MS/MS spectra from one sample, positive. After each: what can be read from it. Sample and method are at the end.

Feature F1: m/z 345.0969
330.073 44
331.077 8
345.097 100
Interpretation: [M+H]+ of C18H16O7; probably Eupatilin, COc1ccc(-c2cc(=O)c3c(O)c(OC)c(O)cc3o2)cc1OC or a near isomer. Likely class: Flavonoids. It comes off at 0.0 min.
Candidates for C18H16O7 [M+H]+, with the chance of each: Eupatilin, COc1ccc(-c2cc(=O)c3c(O)c(OC)c(O)cc3o2)cc1OC (16%); Cirsilineol, COc1cc(-c2cc(=O)c3c(O)c(OC)c(OC)cc3o2)ccc1O (4%); none of these (80%)
Annotated peaks: 345.097 C18H17O7+ (precursor); 330.073 C17H14O7+•

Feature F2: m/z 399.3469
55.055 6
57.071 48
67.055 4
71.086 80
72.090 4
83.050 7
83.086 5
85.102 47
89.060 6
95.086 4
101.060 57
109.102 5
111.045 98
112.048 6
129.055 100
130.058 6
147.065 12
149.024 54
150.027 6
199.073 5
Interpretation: C24H47O4+; most likely C24H46O4 as [M+H]+. No structure assigned. Likely class: Fatty Acyls. It comes off at 0.1 min.
Candidates for C24H46O4 [M+H]+, with the chance of each: bis(7-methyloctyl) hexanedioate, CC(C)CCCCCCOC(=O)CCCCC(=O)OCCCCCCC(C)C (16%); dinonyl hexanedioate, CCCCCCCCCOC(=O)CCCCC(=O)OCCCCCCCCC (3%); none of these (81%)
Annotated peaks: 147.065 C6H11O4+; 129.055 C6H9O3+; 111.045 C6H7O2+; 109.102 C8H13+; 101.060 C5H9O2+; 95.086 C7H11+; 85.102 C6H13+; 83.086 C6H11+; 83.050 C5H7O+; 71.086 C5H11+; 67.055 C5H7+; 57.071 C4H9+; 55.055 C4H7+

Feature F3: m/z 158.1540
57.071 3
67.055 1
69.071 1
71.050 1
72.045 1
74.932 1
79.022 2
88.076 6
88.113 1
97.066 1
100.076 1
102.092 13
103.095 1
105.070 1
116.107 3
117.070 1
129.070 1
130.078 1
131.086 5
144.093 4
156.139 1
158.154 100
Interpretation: C9H20NO+; most likely C9H19NO as [M+H]+. No structure assigned. It comes off at 0.1 min.
Candidates for C9H19NO [M+H]+, with the chance of each: 6-methyloctanamide, CCC(C)CCCCC(N)=O (14%); Nonanamide, CCCCCCCCC(N)=O (12%); none of these (74%)
Annotated peaks: 158.154 C9H20NO+ (precursor); 116.107 C6H14NO+ loss of C3H6; 102.092 C5H12NO+ loss of C4H8; 100.076 C5H10NO+ loss of C4H10; 88.113 C5H14N+ loss of C4H6O; 88.076 C4H10NO+ loss of C5H10; 72.045 C3H6NO+ loss of C6H14; 71.050 C4H7O+ loss of C5H13N; 69.071 C5H9+ loss of C4H11NO; 67.055 C5H7+ loss of C4H13NO; 57.071 C4H9+ loss of C5H11NO

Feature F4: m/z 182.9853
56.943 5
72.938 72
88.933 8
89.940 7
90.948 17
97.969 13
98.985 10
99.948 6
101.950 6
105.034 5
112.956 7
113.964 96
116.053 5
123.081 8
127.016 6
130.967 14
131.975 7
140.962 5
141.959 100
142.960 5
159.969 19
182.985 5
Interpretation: Reads as inorganic or metal-containing ion. It comes off at 0.1 min.

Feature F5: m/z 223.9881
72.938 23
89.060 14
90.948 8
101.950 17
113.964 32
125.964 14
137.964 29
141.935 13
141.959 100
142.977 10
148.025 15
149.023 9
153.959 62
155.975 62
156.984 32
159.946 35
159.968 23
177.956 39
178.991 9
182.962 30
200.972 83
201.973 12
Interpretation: Reads as inorganic or metal-containing ion. It comes off at 0.1 min.

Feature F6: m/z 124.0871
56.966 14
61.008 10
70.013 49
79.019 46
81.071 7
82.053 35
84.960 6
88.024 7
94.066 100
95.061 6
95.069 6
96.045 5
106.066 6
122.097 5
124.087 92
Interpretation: Tentative composition C6H10N3+. The call may need more than this one scan. It comes off at 0.1 min.

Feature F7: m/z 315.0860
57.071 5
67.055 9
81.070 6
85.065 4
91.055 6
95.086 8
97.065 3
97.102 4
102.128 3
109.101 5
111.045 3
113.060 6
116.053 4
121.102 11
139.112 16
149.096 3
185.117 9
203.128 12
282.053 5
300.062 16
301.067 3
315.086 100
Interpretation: Fragments with one fitting formula: 121.102 C9H13+, 113.060 C6H9O2+, 111.045 C6H7O2+, 109.101 C8H13+, 102.128 C6H16N+, 97.102 C7H13+, 97.065 C6H9O+, 95.086 C7H11+, 91.055 C7H7+, 85.065 C5H9O+, 81.070 C6H9+. Possible markers: 91.055 (benzyl or tropylium). No formula scored well. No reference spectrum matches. It comes off at 0.1 min.

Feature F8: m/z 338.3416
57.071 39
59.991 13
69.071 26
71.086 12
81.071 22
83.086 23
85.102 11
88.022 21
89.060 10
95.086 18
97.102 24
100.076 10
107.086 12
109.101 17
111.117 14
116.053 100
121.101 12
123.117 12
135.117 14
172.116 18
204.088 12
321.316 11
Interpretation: Tentatively the lipid FA 22:1 amide (C22H43NO, [M+H]+). It comes off at 0.1 min.
Annotated peaks: 321.316 C22H41O+ loss of NH3; 135.117 C10H15+; 123.117 C9H15+; 121.101 C9H13+; 111.117 C8H15+; 109.101 C8H13+; 107.086 C8H11+; 100.076 C5H10NO+; 97.102 C7H13+; 95.086 C7H11+; 85.102 C6H13+; 83.086 C6H11+; 81.071 C6H9+; 71.086 C5H11+; 69.071 C5H9+; 57.071 C4H9+

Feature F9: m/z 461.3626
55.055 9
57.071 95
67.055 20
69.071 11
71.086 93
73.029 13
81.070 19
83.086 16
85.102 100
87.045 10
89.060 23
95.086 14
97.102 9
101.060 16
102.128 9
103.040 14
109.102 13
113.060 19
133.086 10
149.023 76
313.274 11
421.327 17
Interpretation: C29H49O4+; most likely C29H48O4 as [M+H]+. No structure assigned. It comes off at 0.2 min.
Annotated peaks: 313.274 C19H37O3+ loss of C10H12O; 149.023 C8H5O3+; 113.060 C6H9O2+; 109.102 C8H13+; 103.040 C4H7O3+; 101.060 C5H9O2+; 97.102 C7H13+; 95.086 C7H11+; 87.045 C4H7O2+; 85.102 C6H13+; 83.086 C6H11+; 81.070 C6H9+; 73.029 C3H5O2+; 71.086 C5H11+; 69.071 C5H9+; 67.055 C5H7+; 57.071 C4H9+; 55.055 C4H7+

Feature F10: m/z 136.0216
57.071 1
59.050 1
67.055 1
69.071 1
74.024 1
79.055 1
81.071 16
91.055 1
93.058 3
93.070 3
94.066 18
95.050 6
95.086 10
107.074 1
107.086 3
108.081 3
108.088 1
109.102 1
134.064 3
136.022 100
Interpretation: Tentative composition C7H6NS+. The call may need more than this one scan. It comes off at 0.2 min.

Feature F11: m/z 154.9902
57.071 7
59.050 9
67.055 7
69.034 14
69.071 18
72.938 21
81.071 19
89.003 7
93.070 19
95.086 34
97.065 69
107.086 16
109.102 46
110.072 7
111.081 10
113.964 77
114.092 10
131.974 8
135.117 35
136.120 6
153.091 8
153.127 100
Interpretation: No formula scored well. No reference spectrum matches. It comes off at 0.2 min.

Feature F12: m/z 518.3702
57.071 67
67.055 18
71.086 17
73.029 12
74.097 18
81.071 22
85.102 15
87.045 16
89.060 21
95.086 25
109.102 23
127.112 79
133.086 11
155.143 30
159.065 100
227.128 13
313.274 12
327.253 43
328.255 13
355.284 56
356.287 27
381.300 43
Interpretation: Fragments with one fitting formula: 159.065 C7H11O4+, 155.143 C10H19O+, 133.086 C6H13O3+, 127.112 C8H15O+, 109.102 C8H13+, 95.086 C7H11+, 89.060 C4H9O2+, 87.045 C4H7O2+, 81.071 C6H9+. Possible markers: 89.060 (polyethylene glycol unit). No formula scored well. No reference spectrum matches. It comes off at 0.2 min.

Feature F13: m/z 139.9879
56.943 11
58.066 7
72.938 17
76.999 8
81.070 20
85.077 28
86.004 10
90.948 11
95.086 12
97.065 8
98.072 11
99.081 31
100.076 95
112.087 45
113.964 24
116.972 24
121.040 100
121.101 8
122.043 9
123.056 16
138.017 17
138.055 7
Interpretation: No formula scored well. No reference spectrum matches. It comes off at 0.2 min.

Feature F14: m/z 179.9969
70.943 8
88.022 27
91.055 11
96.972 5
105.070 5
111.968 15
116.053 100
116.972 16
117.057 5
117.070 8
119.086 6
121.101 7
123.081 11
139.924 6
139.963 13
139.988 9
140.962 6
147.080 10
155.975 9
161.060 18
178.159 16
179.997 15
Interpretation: No formula scored well. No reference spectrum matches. It comes off at 0.2 min.

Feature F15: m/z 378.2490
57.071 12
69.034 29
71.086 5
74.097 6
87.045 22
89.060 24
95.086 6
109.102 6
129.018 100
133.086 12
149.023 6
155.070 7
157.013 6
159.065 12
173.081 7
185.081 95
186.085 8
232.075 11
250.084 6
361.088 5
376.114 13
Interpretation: [M+NH4]+ of C18H32O7; a weak lead is Tributyl citrate, CCCCOC(=O)CC(O)(CC(=O)OCCCC)C(=O)OCCCC or something close to it. A better scan would help confirm this. It comes off at 0.2 min.
Candidates for C18H32O7 [M+NH4]+, with the chance of each: Tributyl citrate, CCCCOC(=O)CC(O)(CC(=O)OCCCC)C(=O)OCCCC (47%); tris(2-methylpropyl) 2-hydroxypropane-1,2,3-tricarboxylate, CC(C)COC(=O)CC(O)(CC(=O)OCC(C)C)C(=O)OCC(C)C (11%); dibutyl 2-(1-butylperoxyethenyl)-2-hydroxybutanedioate, C=C(OOCCCC)C(O)(CC(=O)OCCCC)C(=O)OCCCC (10%); CCCCCCCCOC(=O)CC(O)(CC(=O)OCCCC)C(=O)O (4%); tributyl 1-hydroxypropane-1,2,3-tricarboxylate, CCCCOC(=O)CC(C(=O)OCCCC)C(O)C(=O)OCCCC (3%); none of these (25%)
Annotated peaks: 185.081 C9H13O4+ loss of C9H23NO3; 173.081 C8H13O4+; 159.065 C7H11O4+; 157.013 C6H5O5+; 155.070 C8H11O3+; 149.023 C8H5O3+; 133.086 C6H13O3+; 129.018 C5H5O4+; 109.102 C8H13+; 95.086 C7H11+; 89.060 C4H9O2+; 87.045 C4H7O2+; 71.086 C5H11+; 69.034 C4H5O+; 57.071 C4H9+

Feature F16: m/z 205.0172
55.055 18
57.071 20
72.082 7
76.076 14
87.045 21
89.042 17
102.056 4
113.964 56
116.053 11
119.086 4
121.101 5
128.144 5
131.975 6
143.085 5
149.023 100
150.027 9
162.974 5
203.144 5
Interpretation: Fragments with one fitting formula: 87.045 C4H7O2+. No formula scored well. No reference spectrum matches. It comes off at 0.2 min.

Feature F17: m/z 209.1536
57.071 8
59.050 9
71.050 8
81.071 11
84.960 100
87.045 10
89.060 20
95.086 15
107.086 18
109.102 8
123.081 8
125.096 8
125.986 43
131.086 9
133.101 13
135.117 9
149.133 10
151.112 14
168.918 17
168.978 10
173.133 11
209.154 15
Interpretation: Ion formula C13H21O2+; adduct and structure open. Some main peaks are unassigned, so the spectrum may be mixed. It comes off at 0.2 min.

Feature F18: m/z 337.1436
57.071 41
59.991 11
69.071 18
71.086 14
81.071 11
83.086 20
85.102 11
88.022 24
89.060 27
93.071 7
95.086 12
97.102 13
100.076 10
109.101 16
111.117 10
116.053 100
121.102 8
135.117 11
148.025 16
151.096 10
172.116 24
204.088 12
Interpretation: Fragments with one fitting formula: 135.117 C10H15+, 121.102 C9H13+, 111.117 C8H15+, 109.101 C8H13+, 100.076 C5H10NO+, 97.102 C7H13+, 93.071 C7H9+, 89.060 C4H9O2+, 85.102 C6H13+, 83.086 C6H11+, 81.071 C6H9+. Possible markers: 89.060 (polyethylene glycol unit). No formula scored well. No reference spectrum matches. It comes off at 0.2 min.

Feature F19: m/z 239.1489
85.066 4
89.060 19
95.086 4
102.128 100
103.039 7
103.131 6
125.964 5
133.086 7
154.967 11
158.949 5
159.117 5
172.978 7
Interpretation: Tentative composition C10H23O6+. The call may need more than this one scan. Some main peaks are unassigned, so the spectrum may be mixed. It comes off at 0.2 min.

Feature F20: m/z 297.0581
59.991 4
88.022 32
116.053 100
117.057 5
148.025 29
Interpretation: Tentative composition C9H17N2O5S2+. Likely class: Organonitrogen compounds. It comes off at 0.2 min.
Annotated peaks: 116.053 C5H10NS+ loss of C4H7NO5S; 88.022 C3H6NS+; 59.991 CH2NS+

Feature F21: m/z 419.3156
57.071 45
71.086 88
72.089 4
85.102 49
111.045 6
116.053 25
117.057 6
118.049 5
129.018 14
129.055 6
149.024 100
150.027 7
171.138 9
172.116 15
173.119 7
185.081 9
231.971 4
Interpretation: C26H43O4+; most likely C26H42O4 as [M+H]+. No structure assigned. Likely class: Benzene and substituted derivatives. It comes off at 0.3 min.
Candidates for C26H42O4 [M+H]+, with the chance of each: Diisononyl phthalate, CC(C)CCCCCCOC(=O)c1ccccc1C(=O)OCCCCCCC(C)C (30%); Bis(3,5,5-trimethylhexyl) phthalate, CC(CCOC(=O)c1ccccc1C(=O)OCCC(C)CC(C)(C)C)CC(C)(C)C (5%); bis(2,4-dimethylheptyl) benzene-1,2-dicarboxylate, CCCC(C)CC(C)COC(=O)c1ccccc1C(=O)OCC(C)CC(C)CCC (3%); none of these (62%)
Annotated peaks: 185.081 C9H13O4+; 171.138 C10H19O2+; 149.024 C8H5O3+; 129.055 C6H9O3+; 129.018 C5H5O4+; 111.045 C6H7O2+; 85.102 C6H13+; 71.086 C5H11+; 57.071 C4H9+

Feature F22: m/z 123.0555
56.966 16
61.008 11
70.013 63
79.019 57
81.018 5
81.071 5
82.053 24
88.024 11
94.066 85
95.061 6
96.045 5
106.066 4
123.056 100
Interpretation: Tentative composition C6H7N2O+. It comes off at 0.3 min.

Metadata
Source: Streptomyces nojiriensis
MS platform: Q Exactive HF
Study design: Culture extracts of Streptomyces nojiriensis JCM 3382 were profiled by LC-MS/MS and GNPS molecular networking to detect secondary metabolites such as nojirimycin, tambromycins, setomimycin and linearmycins. The three runs are replicate extracts of one strain with no comparison groups.
This injection: strain: JCM 3382; material: culture extract; genotype: wild type; genome: CP071139
Study: LC-MS/MS analaysis of Streptomyces nojiriensis JCM 3382 for secondary metabolite screening
Tags: Streptomyces nojiriensis JCM 3382, antibiotics, nojirimycin, biosynthetic gene cluster, secondary metabolism, comparative genomics
